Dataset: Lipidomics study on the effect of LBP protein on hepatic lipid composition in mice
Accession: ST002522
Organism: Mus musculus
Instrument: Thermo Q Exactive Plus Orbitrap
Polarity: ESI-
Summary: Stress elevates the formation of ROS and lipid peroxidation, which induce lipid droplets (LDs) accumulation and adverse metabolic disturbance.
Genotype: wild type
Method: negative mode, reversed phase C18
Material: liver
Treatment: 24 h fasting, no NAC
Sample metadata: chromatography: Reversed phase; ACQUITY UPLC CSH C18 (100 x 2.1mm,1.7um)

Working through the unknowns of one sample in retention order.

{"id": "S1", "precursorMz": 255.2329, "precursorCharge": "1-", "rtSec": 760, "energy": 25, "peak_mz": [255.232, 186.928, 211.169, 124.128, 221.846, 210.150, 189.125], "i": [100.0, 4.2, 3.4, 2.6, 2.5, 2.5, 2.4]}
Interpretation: Best ion formula, uncertain: C16H31O2-. May be an in-source fragment.

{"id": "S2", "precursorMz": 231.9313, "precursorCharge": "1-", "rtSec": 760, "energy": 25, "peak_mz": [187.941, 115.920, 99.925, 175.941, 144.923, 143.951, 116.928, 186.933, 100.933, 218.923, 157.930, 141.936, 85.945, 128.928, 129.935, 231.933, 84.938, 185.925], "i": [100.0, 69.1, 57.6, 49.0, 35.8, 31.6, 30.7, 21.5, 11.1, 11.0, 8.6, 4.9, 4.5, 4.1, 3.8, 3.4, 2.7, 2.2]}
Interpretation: Likely inorganic or metal-containing ion.

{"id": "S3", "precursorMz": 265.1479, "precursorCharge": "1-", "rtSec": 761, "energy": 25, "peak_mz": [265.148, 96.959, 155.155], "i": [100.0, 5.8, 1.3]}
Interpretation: Ion formula C12H25O4S-; adduct and structure open. A better scan would help confirm this.

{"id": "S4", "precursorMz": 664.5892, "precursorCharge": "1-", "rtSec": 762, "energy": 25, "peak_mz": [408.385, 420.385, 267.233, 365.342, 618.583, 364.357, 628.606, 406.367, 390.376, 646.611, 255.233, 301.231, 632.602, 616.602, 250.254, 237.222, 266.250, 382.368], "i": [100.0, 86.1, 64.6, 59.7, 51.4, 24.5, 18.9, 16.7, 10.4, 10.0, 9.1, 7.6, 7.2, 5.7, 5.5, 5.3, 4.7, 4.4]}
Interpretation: Mass differences fit CH2O2 to 618.583. Fragments: 420.385 C27H50NO2-, 408.385 C26H50NO2-, 267.233 C17H31O2-. Best ion formula, uncertain: C41H78NO5-.

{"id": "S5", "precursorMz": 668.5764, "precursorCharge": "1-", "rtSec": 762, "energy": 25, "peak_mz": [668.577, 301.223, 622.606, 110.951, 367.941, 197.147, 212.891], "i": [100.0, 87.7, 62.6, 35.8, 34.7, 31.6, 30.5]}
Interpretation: Likely inorganic or metal-containing ion.

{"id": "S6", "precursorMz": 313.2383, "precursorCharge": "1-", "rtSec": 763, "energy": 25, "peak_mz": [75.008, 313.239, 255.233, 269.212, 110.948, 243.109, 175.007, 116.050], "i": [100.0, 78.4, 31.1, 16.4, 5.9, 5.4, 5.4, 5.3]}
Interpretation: C18H33O4-; most likely C18H34O4 as [M-H]-. No structure assigned.

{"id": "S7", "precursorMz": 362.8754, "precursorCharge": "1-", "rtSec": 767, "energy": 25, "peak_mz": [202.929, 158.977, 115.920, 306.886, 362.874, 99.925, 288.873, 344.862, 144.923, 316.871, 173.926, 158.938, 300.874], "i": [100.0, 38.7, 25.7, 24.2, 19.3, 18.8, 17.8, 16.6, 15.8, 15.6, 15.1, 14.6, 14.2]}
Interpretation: Likely inorganic or metal-containing ion.

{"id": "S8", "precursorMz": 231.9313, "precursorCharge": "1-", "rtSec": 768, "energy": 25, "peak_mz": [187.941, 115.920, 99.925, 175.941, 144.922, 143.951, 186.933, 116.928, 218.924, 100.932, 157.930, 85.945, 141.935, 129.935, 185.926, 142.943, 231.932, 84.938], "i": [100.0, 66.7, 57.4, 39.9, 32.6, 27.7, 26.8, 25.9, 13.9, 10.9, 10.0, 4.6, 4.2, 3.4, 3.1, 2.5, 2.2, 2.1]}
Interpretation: Likely inorganic or metal-containing ion.

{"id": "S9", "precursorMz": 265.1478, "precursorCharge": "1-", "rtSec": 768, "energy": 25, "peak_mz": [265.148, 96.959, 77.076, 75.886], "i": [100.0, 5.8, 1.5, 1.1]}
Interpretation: Best ion formula, uncertain: C12H25O4S-.
Possible structures for C12H26O4S [M-H]- (probability): Dodecyl sulfate, CCCCCCCCCCCCOS(=O)(=O)O: 30% | something else: 70%

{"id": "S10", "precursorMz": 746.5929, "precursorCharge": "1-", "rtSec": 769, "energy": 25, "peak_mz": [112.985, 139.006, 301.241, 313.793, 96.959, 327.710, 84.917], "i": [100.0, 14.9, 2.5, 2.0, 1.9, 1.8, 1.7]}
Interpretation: Ion formula C43H81NNaO7-; adduct and structure open. Another ion of the same compound would help confirm this.

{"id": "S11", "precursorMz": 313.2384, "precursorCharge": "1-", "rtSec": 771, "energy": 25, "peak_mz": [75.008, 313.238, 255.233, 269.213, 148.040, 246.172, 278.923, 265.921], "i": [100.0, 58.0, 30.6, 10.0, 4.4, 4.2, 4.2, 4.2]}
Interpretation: C18H33O4-; most likely C18H34O4 as [M-H]-. No structure assigned.

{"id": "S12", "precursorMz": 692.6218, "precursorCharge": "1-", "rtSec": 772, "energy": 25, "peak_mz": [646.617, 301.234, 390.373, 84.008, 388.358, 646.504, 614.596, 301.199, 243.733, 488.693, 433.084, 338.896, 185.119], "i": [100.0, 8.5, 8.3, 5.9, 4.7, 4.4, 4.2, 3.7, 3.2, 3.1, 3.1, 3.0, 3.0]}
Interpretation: Mass differences fit CH2O2 to 646.617. Ion formula C43H82NO5-; adduct and structure open. A better scan would help confirm this.

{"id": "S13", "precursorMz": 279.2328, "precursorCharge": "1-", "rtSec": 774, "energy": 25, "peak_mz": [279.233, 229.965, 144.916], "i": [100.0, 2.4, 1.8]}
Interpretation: Ion formula C18H31O2-; adduct and structure open. May be an in-source fragment.

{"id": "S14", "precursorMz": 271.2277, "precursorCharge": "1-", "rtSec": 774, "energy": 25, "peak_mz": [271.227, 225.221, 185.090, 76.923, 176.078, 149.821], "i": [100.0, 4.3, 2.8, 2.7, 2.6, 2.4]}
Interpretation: Mass differences fit CH2O2 to 225.221. Best ion formula, uncertain: C16H31O3-.

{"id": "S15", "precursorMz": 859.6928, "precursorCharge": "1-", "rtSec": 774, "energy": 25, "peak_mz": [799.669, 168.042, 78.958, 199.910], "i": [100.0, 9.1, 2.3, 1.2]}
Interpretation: Mass differences fit C2H4O2 to 799.669. Fragment formulas: 799.669 C46H92N2O6P-, 168.042 C4H11NO4P-. C48H96N2O8P-; most likely C47H95N2O6P as [M+HCOO]-. No structure assigned.

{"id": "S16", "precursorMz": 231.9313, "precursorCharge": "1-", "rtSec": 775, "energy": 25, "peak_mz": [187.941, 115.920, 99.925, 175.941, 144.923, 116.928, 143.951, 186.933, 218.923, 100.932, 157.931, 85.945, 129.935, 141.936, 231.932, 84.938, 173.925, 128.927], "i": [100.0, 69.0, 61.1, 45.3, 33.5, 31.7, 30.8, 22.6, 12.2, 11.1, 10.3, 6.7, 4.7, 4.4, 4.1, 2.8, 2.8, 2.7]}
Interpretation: Likely inorganic or metal-containing ion.

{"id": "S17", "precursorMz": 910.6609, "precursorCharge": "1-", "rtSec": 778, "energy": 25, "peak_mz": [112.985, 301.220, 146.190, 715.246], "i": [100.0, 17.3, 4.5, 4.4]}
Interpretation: Best ion formula, uncertain: C49H93NNaO12-. Another ion of the same compound would help confirm this.

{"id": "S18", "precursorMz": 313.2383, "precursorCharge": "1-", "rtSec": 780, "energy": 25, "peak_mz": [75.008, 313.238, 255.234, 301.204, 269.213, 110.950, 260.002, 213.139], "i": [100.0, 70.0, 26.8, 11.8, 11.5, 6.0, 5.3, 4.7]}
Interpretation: Assigned ions: 269.213 C16H29O3-, 255.234 C16H31O2-. C18H33O4-; most likely C18H34O4 as [M-H]-. No structure assigned.

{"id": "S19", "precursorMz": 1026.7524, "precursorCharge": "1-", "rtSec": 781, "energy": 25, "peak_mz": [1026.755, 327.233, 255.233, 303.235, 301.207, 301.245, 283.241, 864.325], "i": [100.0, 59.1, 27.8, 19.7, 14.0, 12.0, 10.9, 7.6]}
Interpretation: C61H105NO9P-; most likely C61H106NO9P as [M-H]-. No structure assigned. Likely class: Glycerophospholipids.
Possible structures for C61H106NO9P [M-H]- (probability): CCC=CCC=CCC=CCC=CCC=CCC=CCCC(=O)OC(COC(=O)CCCCCCCCCCCCCCC)COP(=O)(O)OCCNC(=O)CCCCCCCCCC=CCCCCCC: 28% | CCC=CCC=CCC=CCC=CCC=CCC=CCCC(=O)OCC(COP(=O)(O)OCCNC(=O)CCCCCCCCCC=CCCCCCC)OC(=O)CCCCCCCCCCCCCCC: 7% | CCC=CCC=CCC=CCC=CCC=CCC=CCCC(=O)OCC(COP(=O)(O)OCCNC(=O)CCCCCCCCCCCCCCC)OC(=O)CCCCCCCC=CCCCCCCCC: 6% | CCC=CCC=CCC=CCC=CCC=CCC=CCCC(=O)OCC(COP(=O)(O)OCCNC(=O)CCCCCCC)OC(=O)CCCCCCCCCCCCCCCC=CCCCCCCCC: 4% | CCC=CCC=CCC=CCC=CCC=CCC=CCCC(=O)OCC(COP(=O)(O)OCCNC(=O)CCCCCCCCC)OC(=O)CCCCCCCCCCCCCC=CCCCCCCCC: 4% | something else: 51%

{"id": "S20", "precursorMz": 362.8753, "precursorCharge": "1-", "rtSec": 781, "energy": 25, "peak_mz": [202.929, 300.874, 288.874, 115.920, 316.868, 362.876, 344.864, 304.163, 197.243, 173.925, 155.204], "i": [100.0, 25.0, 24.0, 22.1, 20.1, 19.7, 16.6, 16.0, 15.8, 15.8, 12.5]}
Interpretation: Likely inorganic or metal-containing ion.

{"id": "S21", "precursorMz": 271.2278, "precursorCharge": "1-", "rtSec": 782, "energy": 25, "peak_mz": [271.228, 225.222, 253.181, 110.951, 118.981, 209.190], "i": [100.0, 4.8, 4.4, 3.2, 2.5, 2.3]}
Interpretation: Mass differences fit CH2O2 to 225.222. Assigned ions: 225.222 C15H29O-, 209.190 C14H25O-. Ion formula C16H31O3-; adduct and structure open.

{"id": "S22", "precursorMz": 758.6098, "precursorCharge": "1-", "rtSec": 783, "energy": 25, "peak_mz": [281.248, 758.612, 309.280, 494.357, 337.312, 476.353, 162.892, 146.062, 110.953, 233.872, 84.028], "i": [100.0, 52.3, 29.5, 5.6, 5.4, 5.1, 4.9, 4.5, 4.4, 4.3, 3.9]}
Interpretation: Ranked ion formulas (unconfirmed): C50H80NO4- (score 0.75, explains 61%). If right, neutral C50H81NO4, [M-H]-. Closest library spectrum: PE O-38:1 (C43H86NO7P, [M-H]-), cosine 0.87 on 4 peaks; too weak to name it.

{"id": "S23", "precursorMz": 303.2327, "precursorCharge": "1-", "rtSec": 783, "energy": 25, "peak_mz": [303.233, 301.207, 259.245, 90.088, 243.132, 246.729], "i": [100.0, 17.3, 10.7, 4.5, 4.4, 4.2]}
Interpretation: Best ion formula, uncertain: C20H31O2-. A better scan would help confirm this.

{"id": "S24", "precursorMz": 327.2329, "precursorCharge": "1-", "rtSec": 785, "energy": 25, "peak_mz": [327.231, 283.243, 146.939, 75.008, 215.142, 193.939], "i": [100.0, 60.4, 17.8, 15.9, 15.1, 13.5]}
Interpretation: Mass differences fit CO2 to 283.243. Ranked ion formulas (unconfirmed): C22H31O2- (score 0.29, explains 33%). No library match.

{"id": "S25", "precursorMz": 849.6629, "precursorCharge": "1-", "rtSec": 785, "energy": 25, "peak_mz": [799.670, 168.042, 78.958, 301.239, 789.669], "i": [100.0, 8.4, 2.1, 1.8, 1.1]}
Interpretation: Best ion formula, uncertain: C47H95ClN2O6P-.
